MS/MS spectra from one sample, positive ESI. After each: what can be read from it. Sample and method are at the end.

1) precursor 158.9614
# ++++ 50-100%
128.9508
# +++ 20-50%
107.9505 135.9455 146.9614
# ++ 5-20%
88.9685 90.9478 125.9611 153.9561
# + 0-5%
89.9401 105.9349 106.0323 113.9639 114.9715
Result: Reads as inorganic or metal-containing ion. RT = 0.5 min

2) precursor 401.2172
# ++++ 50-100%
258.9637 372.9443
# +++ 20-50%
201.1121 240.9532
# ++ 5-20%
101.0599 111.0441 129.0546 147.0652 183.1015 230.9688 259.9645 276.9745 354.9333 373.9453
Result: Ion formula C20H33O8+; adduct and structure open. This scan alone may not settle the call. Much of the strong signal is not assigned to this ion. RT = 0.5 min

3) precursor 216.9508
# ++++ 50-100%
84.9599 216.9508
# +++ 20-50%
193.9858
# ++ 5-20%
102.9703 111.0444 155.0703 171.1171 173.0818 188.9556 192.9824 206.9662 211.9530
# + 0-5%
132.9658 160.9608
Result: Neutral losses: CO to 188.9556. RT = 0.5 min

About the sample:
Source given for the study: environmental samples
Mass spectrometer: Q Exactive
Study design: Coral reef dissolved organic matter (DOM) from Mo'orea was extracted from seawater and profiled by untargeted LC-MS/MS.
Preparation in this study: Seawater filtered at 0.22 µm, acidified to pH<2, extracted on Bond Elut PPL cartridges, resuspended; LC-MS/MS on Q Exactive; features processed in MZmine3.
Material: seawater DOM (PPL extract)
Method: Q Exactive LC-MS/MS, PPL extract
Setting: coral reef, Mo'orea
Dataset: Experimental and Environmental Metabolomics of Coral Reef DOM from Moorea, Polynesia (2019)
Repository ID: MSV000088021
